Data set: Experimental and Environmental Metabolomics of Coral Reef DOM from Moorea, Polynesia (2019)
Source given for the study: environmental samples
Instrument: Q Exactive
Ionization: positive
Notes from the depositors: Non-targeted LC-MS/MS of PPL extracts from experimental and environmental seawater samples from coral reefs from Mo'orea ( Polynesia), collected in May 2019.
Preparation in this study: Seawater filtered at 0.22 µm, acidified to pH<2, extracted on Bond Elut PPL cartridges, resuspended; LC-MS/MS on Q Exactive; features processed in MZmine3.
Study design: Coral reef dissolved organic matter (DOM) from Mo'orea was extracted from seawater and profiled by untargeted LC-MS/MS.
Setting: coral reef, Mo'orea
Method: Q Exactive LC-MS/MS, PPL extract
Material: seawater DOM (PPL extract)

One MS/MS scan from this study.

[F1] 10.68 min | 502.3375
+++ (> 30 %): [87.044 [C4H7O2+], 103.039 [C4H7O3+], 117.055 [C5H9O3+], 121.065 [C8H9O+], 131.070 [C6H11O3+], 165.091 [C10H13O2+], 241.144 [C13H21O4+], 373.186 [C18H29O8+]]
++ (10–30 %): [89.060 [C4H9O2+], 133.086 [C6H13O3+], 135.081 [C9H11O+], 147.081 [C10H11O+], 175.097 [C8H15O4+], 179.107 [C11H15O2+], 209.117 [C12H17O3+], 219.174 [C15H23O+], 221.117 [C13H17O3+], 233.190 [C16H25O+], 263.201 [C17H27O2+], 277.217 [C18H29O2+], 502.338 [C26H48NO8+ (precursor)]]
+ (≤ 10 %): [149.096 [C10H13O+]]
Result: [M+NH4]+ of C26H44O8; a weak lead is CC(C)(C)CC(C)(C)c1ccc(OCCOCCOCCOCCOCCOCC(=O)O)cc1 or something close to it. Estimated probability 0.51.
Chance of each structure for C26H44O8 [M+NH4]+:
CC(C)(C)CC(C)(C)c1ccc(OCCOCCOCCOCCOCCOCC(=O)O)cc1 (16%)
CCCCCCCCc1ccc(OCCOCCOCCOCCOCCOCC(=O)O)cc1 (6%)
none of these (78%)
